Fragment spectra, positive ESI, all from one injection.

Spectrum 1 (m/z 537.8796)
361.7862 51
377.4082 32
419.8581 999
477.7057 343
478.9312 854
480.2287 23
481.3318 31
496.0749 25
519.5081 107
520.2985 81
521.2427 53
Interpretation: Reads as inorganic or metal-containing ion. A better scan would help confirm this. RT = 15.5 min

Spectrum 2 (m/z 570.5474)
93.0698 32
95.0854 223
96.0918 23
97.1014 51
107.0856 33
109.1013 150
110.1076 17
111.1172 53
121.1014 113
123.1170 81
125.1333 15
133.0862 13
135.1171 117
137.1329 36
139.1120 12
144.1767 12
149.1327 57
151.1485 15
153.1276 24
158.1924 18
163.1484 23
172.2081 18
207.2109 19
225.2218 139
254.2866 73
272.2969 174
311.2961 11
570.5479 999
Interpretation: Fragments with one fitting formula: 135.1171 C10H15+, 123.1170 C9H15+, 121.1014 C9H13+, 109.1013 C8H13+, 95.0854 C7H11+. RT = 15.5 min

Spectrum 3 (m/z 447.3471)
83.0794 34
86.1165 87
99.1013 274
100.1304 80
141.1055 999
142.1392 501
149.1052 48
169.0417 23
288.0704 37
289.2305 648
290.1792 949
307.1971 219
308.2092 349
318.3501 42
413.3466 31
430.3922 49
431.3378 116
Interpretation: Ion formula probably C28H47O4+. A better scan would help confirm this. Much of the strong signal is not assigned to this ion. RT = 15.6 min

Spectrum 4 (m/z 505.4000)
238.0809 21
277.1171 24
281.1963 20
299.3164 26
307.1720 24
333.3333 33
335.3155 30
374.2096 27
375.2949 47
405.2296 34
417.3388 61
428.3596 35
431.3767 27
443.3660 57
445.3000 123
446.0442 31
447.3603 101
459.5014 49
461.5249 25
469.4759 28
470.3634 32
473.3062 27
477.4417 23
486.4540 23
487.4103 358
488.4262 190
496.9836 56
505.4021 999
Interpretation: Ion formula probably C30H53N2O4+. A better scan would help confirm this. RT = 15.6 min

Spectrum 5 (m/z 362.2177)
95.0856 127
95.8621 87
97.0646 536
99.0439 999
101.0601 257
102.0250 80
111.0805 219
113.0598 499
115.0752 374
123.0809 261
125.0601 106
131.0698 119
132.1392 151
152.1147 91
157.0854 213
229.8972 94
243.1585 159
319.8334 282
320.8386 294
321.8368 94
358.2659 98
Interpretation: C17H32NO7+; most likely C17H28O7 as [M+NH4]+. No structure assigned. RT = 15.6 min

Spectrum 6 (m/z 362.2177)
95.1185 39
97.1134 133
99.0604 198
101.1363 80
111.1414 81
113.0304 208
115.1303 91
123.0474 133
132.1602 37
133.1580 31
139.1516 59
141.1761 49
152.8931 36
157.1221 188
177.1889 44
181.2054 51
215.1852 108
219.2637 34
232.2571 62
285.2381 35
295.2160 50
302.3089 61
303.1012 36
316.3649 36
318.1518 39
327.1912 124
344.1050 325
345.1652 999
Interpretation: Ion formula C17H32NO7+; adduct and structure open. A better scan would help confirm this. RT = 15.6 min

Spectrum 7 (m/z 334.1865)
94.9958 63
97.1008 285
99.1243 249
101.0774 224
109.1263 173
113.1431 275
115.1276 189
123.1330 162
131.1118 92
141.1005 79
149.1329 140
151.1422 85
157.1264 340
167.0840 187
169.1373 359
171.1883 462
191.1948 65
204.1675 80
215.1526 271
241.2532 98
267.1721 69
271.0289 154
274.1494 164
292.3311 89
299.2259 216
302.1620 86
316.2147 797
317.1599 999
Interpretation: Precursor loses NH3 to 317.1599. Fragments with one fitting formula: 97.1008 C7H13+. RT = 15.6 min

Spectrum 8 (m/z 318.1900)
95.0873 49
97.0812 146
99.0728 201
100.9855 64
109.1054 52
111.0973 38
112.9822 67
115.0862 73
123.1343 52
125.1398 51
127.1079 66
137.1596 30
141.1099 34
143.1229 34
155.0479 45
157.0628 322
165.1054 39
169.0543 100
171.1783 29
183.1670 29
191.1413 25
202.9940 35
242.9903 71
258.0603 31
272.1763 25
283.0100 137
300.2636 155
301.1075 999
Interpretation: Ion formula C15H28NO6+; adduct and structure open. A better scan would help confirm this. Much of the strong signal is not assigned to this ion. RT = 15.7 min

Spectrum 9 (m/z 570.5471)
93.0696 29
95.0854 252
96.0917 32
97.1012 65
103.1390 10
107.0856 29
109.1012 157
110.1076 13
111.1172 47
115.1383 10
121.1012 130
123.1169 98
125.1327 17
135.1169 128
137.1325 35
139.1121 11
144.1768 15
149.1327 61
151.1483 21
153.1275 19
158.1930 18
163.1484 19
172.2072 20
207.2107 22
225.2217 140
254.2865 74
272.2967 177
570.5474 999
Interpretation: Fragments with one fitting formula: 135.1169 C10H15+, 123.1169 C9H15+, 121.1012 C9H13+, 109.1012 C8H13+, 95.0854 C7H11+. RT = 15.7 min

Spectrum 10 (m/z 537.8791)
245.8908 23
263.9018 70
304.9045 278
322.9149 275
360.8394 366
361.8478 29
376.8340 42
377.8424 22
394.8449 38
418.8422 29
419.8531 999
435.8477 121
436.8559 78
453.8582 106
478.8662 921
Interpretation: Reads as inorganic or metal-containing ion. RT = 15.7 min

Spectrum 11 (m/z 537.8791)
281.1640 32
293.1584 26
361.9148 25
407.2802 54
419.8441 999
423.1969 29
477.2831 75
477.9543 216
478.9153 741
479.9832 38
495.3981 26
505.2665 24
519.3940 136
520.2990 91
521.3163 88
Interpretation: Reads as inorganic or metal-containing ion. A better scan would help confirm this. RT = 15.7 min

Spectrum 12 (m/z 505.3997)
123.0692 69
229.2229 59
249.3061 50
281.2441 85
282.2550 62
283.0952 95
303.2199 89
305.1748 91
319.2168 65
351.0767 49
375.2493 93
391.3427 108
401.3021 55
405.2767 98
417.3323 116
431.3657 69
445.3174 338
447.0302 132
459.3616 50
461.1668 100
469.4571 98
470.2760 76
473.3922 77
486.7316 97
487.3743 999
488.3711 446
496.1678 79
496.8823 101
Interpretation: Ion formula probably C30H53N2O4+. RT = 15.8 min

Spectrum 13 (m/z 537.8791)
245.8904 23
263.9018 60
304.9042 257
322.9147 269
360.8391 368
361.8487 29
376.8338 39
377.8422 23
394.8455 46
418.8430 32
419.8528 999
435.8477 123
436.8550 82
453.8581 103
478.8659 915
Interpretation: Reads as inorganic or metal-containing ion. RT = 16.0 min

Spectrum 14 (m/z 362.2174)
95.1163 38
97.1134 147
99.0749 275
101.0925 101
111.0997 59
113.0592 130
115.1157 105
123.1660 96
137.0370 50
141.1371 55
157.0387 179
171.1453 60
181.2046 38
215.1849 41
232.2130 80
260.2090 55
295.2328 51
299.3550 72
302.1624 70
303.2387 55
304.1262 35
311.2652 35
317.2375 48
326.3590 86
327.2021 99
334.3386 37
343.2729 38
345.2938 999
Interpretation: Ion formula C17H32NO7+; adduct and structure open. A better scan would help confirm this. RT = 16.0 min

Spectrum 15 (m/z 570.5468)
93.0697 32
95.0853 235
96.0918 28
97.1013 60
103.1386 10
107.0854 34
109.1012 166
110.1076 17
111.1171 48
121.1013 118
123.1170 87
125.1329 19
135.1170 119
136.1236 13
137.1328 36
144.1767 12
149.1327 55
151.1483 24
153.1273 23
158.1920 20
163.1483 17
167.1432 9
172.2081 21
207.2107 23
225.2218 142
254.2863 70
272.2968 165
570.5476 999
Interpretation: Fragments with one fitting formula: 135.1170 C10H15+, 123.1170 C9H15+, 121.1013 C9H13+, 109.1012 C8H13+, 95.0853 C7H11+. RT = 16.0 min

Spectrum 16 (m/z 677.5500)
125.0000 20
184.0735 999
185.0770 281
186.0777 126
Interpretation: Reads as inorganic or metal-containing ion. A better scan would help confirm this. RT = 16.0 min

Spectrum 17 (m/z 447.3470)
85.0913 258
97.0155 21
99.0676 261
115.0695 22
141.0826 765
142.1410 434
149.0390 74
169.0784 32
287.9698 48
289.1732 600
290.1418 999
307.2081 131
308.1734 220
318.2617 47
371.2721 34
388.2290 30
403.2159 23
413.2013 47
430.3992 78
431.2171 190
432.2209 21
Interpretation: Ion formula probably C28H47O4+. A better scan would help confirm this. Much of the strong signal is not assigned to this ion. RT = 16.1 min

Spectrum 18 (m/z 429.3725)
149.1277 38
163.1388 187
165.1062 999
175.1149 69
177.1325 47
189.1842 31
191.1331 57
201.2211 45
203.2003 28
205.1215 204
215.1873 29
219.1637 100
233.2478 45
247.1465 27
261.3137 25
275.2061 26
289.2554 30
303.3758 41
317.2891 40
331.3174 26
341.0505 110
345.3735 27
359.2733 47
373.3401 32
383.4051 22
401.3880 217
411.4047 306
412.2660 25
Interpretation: Ion formula C29H49O2+; adduct and structure open. A better scan would help confirm this. Much of the strong signal is not assigned to this ion. RT = 16.1 min

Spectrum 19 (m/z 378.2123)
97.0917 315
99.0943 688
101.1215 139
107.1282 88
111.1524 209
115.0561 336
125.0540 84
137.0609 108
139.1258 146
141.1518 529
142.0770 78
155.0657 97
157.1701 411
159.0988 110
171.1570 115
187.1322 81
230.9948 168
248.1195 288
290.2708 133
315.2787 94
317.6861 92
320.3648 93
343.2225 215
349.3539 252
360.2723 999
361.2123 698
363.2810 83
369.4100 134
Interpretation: Fragments with one fitting formula: 157.1701 C9H21N2+. RT = 16.1 min

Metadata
Sample origin: Homo sapiens
Mass spectrometer: LTQ Velos ETD
Method: LC-MS/MS lipidomics, positive mode
Material: blood plasma
Clinical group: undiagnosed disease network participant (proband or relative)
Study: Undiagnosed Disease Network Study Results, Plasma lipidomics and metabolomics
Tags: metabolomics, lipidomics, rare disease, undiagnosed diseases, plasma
